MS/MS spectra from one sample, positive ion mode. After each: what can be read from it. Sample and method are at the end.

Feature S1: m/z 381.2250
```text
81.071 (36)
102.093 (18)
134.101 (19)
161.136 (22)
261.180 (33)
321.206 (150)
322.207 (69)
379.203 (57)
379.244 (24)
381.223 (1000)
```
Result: Tentative composition C19H34NaO6+. RT = 284 s

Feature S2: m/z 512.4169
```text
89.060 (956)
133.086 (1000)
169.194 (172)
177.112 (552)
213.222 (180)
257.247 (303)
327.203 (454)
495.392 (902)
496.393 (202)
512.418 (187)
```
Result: [M+NH4]+ of C26H54O8; a weak lead is Dodecylheptaglycol, CCCCCCCCCCCCOCCOCCOCCOCCOCCOCCOCCO or something close to it. Likely class: Organooxygen compounds. RT = 318 s.
Candidates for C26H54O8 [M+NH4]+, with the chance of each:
- Dodecylheptaglycol, CCCCCCCCCCCCOCCOCCOCCOCCOCCOCCOCCO (68%)
- something else (32%)
Peak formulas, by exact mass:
- 89.060: C4H9O2+
- 133.086: C6H13O3+
- 169.194: C12H25+
- 177.112: C8H17O4+
- 213.222: C14H29O+
- 257.247: C16H33O2+
- 327.203: C14H31O8+
- 512.418: C26H58NO8+ (precursor)

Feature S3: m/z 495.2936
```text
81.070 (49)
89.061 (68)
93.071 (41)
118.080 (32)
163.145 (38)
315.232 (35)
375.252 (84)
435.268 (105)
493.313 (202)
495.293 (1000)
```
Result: Tentative composition C25H44NaO8+. A better scan would help confirm this. RT = 325 s

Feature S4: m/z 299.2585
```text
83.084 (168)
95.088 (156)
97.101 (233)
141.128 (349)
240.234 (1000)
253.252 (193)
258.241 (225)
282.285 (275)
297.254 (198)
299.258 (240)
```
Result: Tentative composition C18H35O3+. Much of the strong signal is not assigned to this ion. RT = 327 s

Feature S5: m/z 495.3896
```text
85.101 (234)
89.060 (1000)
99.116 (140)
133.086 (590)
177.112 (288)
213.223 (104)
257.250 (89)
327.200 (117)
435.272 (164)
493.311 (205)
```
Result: [M+H]+ of C26H54O8; a weak lead is Dodecylheptaglycol, CCCCCCCCCCCCOCCOCCOCCOCCOCCOCCOCCO or something close to it. Likely class: Organooxygen compounds. RT = 319 s.
Candidates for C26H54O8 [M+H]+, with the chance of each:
- Dodecylheptaglycol, CCCCCCCCCCCCOCCOCCOCCOCCOCCOCCOCCO (38%)
- something else (62%)
Peak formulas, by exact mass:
- 85.101: C6H13+
- 89.060: C4H9O2+
- 99.116: C7H15+
- 133.086: C6H13O3+
- 177.112: C8H17O4+
- 327.200: C14H31O8+

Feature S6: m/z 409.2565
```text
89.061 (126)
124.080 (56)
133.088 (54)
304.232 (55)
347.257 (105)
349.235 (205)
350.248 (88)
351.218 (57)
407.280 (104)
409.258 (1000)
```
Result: Tentative composition C21H38NaO6+. A better scan would help confirm this. RT = 327 s

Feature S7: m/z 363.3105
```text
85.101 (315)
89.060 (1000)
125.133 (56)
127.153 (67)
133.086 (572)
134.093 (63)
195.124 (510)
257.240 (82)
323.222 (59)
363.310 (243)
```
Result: [M+H]+ of C20H42O5; a weak lead is 3,6,9,12-Tetraoxatetracosan-1-ol, CCCCCCCCCCCCOCCOCCOCCOCCO or something close to it. Likely class: Organooxygen compounds. A better scan would help confirm this. RT = 321 s.
Candidates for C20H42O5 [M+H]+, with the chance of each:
- 3,6,9,12-Tetraoxatetracosan-1-ol, CCCCCCCCCCCCOCCOCCOCCOCCO (27%)
- 2-[2-[2-[2-(3-methylundecoxy)ethoxy]ethoxy]ethoxy]ethanol, CCCCCCCCC(C)CCOCCOCCOCCOCCO (3%)
- something else (70%)
Peak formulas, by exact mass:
- 85.101: C6H13+
- 125.133: C9H17+
- 363.310: C20H43O5+ (precursor)

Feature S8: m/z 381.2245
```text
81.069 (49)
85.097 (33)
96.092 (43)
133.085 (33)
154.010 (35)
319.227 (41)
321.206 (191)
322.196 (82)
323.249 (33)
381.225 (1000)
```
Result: Tentative composition C19H34NaO6+. A better scan would help confirm this. RT = 285 s

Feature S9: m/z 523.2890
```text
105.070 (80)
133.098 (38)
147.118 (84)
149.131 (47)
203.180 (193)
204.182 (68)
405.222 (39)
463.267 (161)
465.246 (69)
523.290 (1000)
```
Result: Tentative composition C26H44NaO9+. A better scan would help confirm this. RT = 278 s.
Peak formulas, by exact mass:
- 105.070: C8H9+
- 203.180: C15H23+
- 405.222: C21H34NaO6+
- 463.267: C24H40NaO7+
- 523.290: C26H44NaO9+ (precursor)

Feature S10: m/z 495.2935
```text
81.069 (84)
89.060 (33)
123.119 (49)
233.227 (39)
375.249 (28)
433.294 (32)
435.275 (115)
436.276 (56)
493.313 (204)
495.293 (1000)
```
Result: Tentative composition C25H44NaO8+. A better scan would help confirm this. RT = 324 s.
Peak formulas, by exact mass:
- 81.069: C6H9+
- 89.060: C4H9O2+
- 233.227: C17H29+
- 375.249: C21H36NaO4+
- 433.294: C24H42NaO5+
- 435.275: C25H39O6+
- 495.293: C25H44NaO8+ (precursor)

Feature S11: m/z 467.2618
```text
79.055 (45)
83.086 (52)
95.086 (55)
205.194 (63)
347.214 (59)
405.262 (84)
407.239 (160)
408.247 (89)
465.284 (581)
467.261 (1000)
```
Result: Tentative composition C23H40NaO8+. RT = 292 s

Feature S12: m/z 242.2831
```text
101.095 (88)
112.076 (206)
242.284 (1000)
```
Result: Tentative composition C16H36N+. A better scan would help confirm this. RT = 287 s

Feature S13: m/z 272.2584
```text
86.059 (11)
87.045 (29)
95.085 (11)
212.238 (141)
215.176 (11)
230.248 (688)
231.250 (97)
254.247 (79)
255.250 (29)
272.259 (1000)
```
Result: [M+H]+ of C16H33NO2; a weak lead is N-dodecyl-N-(2-hydroxyethyl)acetamide, CCCCCCCCCCCCN(CCO)C(C)=O or something close to it. Likely class: Carboxylic acids and derivatives. RT = 289 s.
Candidates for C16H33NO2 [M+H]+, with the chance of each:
- N-dodecyl-N-(2-hydroxyethyl)acetamide, CCCCCCCCCCCCN(CCO)C(C)=O (70%)
- something else (30%)
Peak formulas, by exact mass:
- 87.045: C4H7O2+
- 212.238: C14H30N+
- 230.248: C14H32NO+
- 254.247: C16H32NO+
- 272.259: C16H34NO2+ (precursor)

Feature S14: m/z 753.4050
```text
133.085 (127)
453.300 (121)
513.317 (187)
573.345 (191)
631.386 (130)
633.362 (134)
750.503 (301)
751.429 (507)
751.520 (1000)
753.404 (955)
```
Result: Unknown. RT = 326 s

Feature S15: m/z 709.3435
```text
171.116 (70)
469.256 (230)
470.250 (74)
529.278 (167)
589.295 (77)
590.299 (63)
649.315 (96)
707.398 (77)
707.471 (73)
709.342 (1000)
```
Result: Tentative composition C34H54NaO14+. A better scan would help confirm this. RT = 280 s

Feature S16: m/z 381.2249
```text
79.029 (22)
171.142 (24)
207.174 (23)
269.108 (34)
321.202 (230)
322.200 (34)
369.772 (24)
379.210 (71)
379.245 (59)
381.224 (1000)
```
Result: Tentative composition C19H34NaO6+. RT = 283 s

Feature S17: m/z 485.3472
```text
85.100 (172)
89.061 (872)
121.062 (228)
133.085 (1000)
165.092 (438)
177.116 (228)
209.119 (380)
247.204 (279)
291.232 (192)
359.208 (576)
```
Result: Composition C27H49O7+; not identified further. A better scan would help confirm this. RT = 309 s

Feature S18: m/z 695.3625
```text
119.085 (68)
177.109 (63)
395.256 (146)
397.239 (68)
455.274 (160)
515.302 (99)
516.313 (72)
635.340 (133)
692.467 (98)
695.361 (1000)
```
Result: Precursor loses C2H4O2 to 635.340. By mass alone: 119.085 C9H11+. RT = 287 s

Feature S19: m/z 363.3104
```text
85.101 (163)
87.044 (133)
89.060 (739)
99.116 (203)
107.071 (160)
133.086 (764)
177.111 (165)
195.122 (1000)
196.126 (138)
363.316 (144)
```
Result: [M+H]+ of C20H42O5; a weak lead is 3,6,9,12-Tetraoxatetracosan-1-ol, CCCCCCCCCCCCOCCOCCOCCOCCO or something close to it. Likely class: Organooxygen compounds. RT = 323 s.
Candidates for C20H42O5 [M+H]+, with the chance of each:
- 3,6,9,12-Tetraoxatetracosan-1-ol, CCCCCCCCCCCCOCCOCCOCCOCCO (40%)
- something else (60%)
Peak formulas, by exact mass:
- 85.101: C6H13+
- 87.044: C4H7O2+
- 99.116: C7H15+
- 107.071: C4H11O3+
- 195.122: C8H19O5+

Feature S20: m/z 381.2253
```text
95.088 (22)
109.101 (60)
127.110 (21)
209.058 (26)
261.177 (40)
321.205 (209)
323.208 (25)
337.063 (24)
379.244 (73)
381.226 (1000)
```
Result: Tentative composition C19H34NaO6+. A better scan would help confirm this. RT = 285 s.
Peak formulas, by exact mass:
- 109.101: C8H13+
- 381.226: C19H34NaO6+ (precursor)

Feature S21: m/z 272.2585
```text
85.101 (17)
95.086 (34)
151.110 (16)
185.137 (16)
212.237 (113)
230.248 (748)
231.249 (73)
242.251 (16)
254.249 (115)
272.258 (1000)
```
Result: [M+H]+ of C16H33NO2; a weak lead is N-dodecyl-N-(2-hydroxyethyl)acetamide, CCCCCCCCCCCCN(CCO)C(C)=O or something close to it. Likely class: Carboxylic acids and derivatives. RT = 290 s.
Candidates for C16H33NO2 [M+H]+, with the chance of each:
- N-dodecyl-N-(2-hydroxyethyl)acetamide, CCCCCCCCCCCCN(CCO)C(C)=O (68%)
- something else (32%)
Peak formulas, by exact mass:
- 95.086: C7H11+
- 212.237: C14H30N+
- 230.248: C14H32NO+
- 254.249: C16H32NO+
- 272.258: C16H34NO2+ (precursor)

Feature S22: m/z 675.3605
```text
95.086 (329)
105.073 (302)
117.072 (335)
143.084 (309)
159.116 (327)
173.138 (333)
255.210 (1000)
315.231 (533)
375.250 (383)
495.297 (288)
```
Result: Precursor loses C6H12O6 to 495.297. By mass alone: 95.086 C7H11+. RT = 281 s

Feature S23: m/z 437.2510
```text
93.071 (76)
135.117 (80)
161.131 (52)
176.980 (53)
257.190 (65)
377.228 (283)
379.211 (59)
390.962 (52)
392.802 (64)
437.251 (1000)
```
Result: Tentative composition C22H38NaO7+. RT = 284 s

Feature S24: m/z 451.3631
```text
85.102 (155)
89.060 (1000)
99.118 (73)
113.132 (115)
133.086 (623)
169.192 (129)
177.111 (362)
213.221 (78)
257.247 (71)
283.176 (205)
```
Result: [M+H]+ of C24H50O7; a weak lead is Hexaethylene glycol monododecyl ether, CCCCCCCCCCCCOCCOCCOCCOCCOCCOCCO or something close to it. Likely class: Organooxygen compounds. RT = 320 s.
Candidates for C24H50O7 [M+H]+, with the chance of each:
- Hexaethylene glycol monododecyl ether, CCCCCCCCCCCCOCCOCCOCCOCCOCCOCCO (55%)
- something else (45%)
Peak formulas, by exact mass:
- 85.102: C6H13+
- 99.118: C7H15+
- 113.132: C8H17+
- 213.221: C14H29O+
- 257.247: C16H33O2+
- 283.176: C12H27O7+

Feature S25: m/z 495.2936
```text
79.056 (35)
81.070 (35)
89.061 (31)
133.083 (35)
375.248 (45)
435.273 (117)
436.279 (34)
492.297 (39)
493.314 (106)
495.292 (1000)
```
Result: Tentative composition C25H44NaO8+. A better scan would help confirm this. RT = 323 s

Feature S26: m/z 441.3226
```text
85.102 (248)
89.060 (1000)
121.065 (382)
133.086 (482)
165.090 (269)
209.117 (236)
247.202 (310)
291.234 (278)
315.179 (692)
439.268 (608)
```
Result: Tentative composition C25H45O6+. A better scan would help confirm this. RT = 310 s.
Candidates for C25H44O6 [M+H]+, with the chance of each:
- CCCCCCC(C)(C)c1ccc(OCCOCCOCCOCCOCCO)cc1 (11%)
- CCCCCCCCCc1ccc(OCCOCCOCCOCCOCCO)cc1 (10%)
- something else (79%)
Peak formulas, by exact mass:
- 121.065: C8H9O+
- 165.090: C10H13O2+
- 209.117: C12H17O3+
- 315.179: C16H27O6+

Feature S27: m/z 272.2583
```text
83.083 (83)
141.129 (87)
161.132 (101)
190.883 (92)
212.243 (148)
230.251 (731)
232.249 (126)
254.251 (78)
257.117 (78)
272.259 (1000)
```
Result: Composition C16H34NO2+; not identified further. RT = 291 s

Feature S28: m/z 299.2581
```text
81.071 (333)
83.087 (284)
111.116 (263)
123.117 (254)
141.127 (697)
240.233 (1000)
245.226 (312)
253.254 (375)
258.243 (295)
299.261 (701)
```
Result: Precursor loses CH2O2 to 253.254, 3 H2O to 245.226. By mass alone: 123.117 C9H15+, 111.116 C8H15+, 81.071 C6H9+. RT = 327 s

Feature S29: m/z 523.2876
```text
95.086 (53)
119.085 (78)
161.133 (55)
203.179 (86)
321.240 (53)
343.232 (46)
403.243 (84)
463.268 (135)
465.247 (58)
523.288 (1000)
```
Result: Tentative composition C26H44NaO9+. RT = 277 s.
Peak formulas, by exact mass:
- 95.086: C7H11+
- 119.085: C9H11+
- 161.133: C12H17+
- 203.179: C15H23+
- 321.240: C18H34NaO3+
- 403.243: C22H36NaO5+
- 523.288: C26H44NaO9+ (precursor)

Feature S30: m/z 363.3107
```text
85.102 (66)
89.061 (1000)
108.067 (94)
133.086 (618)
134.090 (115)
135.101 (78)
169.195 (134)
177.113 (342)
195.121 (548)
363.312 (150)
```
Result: [M+H]+ of C20H42O5; a weak lead is 3,6,9,12-Tetraoxatetracosan-1-ol, CCCCCCCCCCCCOCCOCCOCCOCCO or something close to it. Likely class: Organooxygen compounds. RT = 322 s.
Candidates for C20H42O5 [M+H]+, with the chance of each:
- 3,6,9,12-Tetraoxatetracosan-1-ol, CCCCCCCCCCCCOCCOCCOCCOCCO (40%)
- something else (60%)
Peak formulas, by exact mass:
- 85.102: C6H13+
- 135.101: C6H15O3+
- 169.195: C12H25+
- 195.121: C8H19O5+
- 363.312: C20H43O5+ (precursor)

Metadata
Species: Homo sapiens
MS platform: maXis
Study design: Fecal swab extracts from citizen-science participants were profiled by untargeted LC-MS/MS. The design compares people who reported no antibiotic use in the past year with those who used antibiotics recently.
Material: feces (swab extract)
Method: RP C18 LC-MS/MS positive, maXis qTOF
Extract: 90% ethanol
Title: AMG 500 antibiotics 09222016
